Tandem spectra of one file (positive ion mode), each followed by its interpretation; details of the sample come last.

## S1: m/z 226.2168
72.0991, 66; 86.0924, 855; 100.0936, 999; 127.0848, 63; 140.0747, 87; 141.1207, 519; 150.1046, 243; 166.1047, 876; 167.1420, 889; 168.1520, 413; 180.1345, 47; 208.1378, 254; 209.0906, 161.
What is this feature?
Ion formula C14H28NO+; adduct and structure open. A better scan would help confirm this. Retention 28.9 min.

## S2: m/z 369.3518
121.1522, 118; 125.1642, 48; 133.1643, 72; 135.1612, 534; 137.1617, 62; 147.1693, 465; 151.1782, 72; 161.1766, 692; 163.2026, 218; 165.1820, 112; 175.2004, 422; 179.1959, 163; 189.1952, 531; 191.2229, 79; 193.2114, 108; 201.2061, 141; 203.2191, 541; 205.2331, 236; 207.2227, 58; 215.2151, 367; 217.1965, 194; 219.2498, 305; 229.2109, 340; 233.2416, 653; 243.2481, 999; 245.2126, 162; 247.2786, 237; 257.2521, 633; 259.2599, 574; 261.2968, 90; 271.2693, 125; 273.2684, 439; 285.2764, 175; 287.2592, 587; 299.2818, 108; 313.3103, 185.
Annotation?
Ion formula C27H45+; adduct and structure open. A better scan would help confirm this. Some main peaks are unassigned, so the spectrum may be mixed. Retention 28.9 min.

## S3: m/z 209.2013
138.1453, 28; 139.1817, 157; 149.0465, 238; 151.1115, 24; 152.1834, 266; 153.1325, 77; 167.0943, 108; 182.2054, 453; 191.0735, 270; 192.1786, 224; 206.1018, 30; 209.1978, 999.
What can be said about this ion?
Best ion formula, uncertain: C13H25N2+. A better scan would help confirm this. Retention 29.0 min.

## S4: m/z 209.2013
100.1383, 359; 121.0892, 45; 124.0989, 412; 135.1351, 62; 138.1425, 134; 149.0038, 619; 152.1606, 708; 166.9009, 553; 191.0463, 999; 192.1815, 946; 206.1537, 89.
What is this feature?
Ion formula C13H25N2+; adduct and structure open. A better scan would help confirm this. Retention 29.2 min.

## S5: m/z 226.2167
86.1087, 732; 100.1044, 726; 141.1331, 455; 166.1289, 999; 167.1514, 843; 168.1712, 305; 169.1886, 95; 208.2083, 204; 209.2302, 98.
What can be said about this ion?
Best ion formula, uncertain: C14H28NO+. A better scan would help confirm this. Retention 29.2 min.

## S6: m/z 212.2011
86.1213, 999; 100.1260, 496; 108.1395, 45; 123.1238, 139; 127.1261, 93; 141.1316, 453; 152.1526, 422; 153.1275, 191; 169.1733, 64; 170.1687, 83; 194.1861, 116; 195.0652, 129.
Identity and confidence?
Best ion formula, uncertain: C13H26NO+. Retention 29.3 min.

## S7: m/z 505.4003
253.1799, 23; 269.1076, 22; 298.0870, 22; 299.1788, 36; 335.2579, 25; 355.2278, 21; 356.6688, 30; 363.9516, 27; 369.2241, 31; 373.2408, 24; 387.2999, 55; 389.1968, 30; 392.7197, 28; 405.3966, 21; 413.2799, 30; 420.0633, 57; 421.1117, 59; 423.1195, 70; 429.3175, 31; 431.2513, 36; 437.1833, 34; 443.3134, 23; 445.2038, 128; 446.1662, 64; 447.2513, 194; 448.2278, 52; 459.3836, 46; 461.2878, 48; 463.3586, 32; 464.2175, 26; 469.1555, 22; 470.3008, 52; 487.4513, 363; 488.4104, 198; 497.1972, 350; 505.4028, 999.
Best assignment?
Best ion formula, uncertain: C30H53N2O4+. A better scan would help confirm this. Retention 29.4 min.

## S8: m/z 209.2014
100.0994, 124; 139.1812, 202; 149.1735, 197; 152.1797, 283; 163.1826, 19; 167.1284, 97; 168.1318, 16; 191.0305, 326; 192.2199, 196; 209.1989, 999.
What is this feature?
Likely siloxane background ion. A better scan would help confirm this. Retention 29.4 min.

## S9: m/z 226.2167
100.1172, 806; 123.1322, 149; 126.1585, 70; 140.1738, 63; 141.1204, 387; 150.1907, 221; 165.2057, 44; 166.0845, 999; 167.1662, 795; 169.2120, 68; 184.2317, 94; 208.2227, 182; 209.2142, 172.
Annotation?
Best ion formula, uncertain: C14H28NO+. A better scan would help confirm this. Retention 29.4 min.

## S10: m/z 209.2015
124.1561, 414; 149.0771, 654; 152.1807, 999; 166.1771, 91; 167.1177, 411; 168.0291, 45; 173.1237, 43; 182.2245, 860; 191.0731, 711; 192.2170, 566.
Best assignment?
Best ion formula, uncertain: C13H25N2+. A better scan would help confirm this. Retention 29.6 min.

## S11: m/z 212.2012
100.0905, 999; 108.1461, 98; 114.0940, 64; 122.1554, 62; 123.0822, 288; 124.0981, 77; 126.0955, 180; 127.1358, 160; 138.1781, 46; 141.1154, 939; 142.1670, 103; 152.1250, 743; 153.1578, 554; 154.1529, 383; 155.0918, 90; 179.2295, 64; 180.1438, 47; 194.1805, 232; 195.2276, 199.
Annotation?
Best ion formula, uncertain: C13H26NO+. Retention 29.7 min.

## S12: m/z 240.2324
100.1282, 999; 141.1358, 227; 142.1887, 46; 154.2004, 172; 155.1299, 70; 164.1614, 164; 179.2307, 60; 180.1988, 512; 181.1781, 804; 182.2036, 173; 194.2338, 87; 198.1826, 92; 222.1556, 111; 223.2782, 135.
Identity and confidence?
Best ion formula, uncertain: C15H30NO+. A better scan would help confirm this. Retention 29.7 min.

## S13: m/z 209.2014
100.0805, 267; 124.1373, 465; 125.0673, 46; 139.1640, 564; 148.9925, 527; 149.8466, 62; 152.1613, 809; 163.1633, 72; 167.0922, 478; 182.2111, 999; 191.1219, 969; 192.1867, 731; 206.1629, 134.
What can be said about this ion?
Ion formula C13H25N2+; adduct and structure open. A better scan would help confirm this. Retention 29.7 min.

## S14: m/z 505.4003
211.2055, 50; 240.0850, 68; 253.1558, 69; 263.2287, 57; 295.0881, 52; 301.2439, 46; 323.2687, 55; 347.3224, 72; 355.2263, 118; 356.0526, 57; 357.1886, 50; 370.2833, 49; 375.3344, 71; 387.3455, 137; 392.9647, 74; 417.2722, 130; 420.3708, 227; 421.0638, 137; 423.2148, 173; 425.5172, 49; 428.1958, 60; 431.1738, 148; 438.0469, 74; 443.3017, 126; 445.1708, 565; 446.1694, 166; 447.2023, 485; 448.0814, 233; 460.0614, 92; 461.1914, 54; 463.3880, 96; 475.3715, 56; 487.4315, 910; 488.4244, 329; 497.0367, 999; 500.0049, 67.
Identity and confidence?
Best ion formula, uncertain: C30H53N2O4+. A better scan would help confirm this. Some main peaks are unassigned, so the spectrum may be mixed. Retention 29.7 min.

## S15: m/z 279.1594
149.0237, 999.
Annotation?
Likely formula C16H22O4 ([M+H]+, ion C16H23O4+). Class: Benzene and substituted derivatives. Retention 29.8 min.
Fragment ions: 149.0237 C8H5O3+
Candidates for C16H22O4 [M+H]+, with the chance of each: 30% Dibutyl phthalate, CCCCOC(=O)c1ccccc1C(=O)OCCCC | 5% Diisobutyl phthalate, CC(C)COC(=O)c1ccccc1C(=O)OCC(C)C | 5% Octyl hydrogen phthalate, CCCCCCCCOC(=O)c1ccccc1C(=O)O | 60% not listed

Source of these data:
Acquired on: LTQ Velos ETD
Run type: pooled QC
Method: LC-MS/MS lipidomics, positive mode
Title: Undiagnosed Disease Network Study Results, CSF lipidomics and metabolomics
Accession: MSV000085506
